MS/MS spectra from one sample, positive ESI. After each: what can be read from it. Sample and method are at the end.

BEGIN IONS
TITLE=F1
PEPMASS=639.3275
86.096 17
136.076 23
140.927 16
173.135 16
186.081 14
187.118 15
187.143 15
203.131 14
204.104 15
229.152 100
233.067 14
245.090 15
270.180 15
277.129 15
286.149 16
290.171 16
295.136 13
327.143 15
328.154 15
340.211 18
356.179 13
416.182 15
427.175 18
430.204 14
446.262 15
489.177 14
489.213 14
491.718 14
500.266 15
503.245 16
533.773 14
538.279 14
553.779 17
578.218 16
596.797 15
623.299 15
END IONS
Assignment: Fragments with one fitting formula: 136.076 C8H10NO+, 86.096 C5H12N+. Often a marker: 136.076 (tyrosine immonium), 86.096 (leucine or isoleucine immonium); isomers are possible. tR 290 s.

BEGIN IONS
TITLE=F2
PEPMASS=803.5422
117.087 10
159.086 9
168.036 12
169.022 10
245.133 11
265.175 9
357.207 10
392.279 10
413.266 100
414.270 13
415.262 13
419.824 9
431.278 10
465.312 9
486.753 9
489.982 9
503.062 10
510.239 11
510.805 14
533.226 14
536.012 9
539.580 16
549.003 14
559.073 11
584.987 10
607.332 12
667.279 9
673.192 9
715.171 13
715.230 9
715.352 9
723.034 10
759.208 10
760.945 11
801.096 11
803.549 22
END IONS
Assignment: Tentative composition C48H76NaO8+. tR 365 s.

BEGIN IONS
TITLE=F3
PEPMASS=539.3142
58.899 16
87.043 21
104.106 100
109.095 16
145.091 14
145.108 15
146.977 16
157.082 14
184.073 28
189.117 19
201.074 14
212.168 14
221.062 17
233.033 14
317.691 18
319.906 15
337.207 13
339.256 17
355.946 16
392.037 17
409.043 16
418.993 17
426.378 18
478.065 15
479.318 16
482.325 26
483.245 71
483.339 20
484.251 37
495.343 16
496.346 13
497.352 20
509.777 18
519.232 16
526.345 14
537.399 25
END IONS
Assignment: Fragments with one fitting formula: 145.108 C5H13N4O+, 104.106 C5H14NO+. Often a marker: 104.106 (choline); isomers are possible. tR 397 s.

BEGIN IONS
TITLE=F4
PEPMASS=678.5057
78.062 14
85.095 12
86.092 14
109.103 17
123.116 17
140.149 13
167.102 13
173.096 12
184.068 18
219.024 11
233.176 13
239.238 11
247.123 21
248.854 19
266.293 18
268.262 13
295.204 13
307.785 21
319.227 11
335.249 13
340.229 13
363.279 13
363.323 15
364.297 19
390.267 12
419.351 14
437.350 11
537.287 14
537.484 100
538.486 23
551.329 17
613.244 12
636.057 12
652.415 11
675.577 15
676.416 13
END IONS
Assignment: Ion formula C36H73NO8P+; adduct and structure open. tR 568 s.

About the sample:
Sample origin: Mus musculus
Mass spectrometer: maXis
Preparation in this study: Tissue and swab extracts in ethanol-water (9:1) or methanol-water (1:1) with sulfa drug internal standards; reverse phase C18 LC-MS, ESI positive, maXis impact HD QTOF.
Sample metadata: extract: methanol-water (1:1); health: healthy; sex: female; method: extraction methanol-water (1:1); C18 positive ESI; genotype: specific pathogen free
Title: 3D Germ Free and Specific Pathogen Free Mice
Tags: mouse
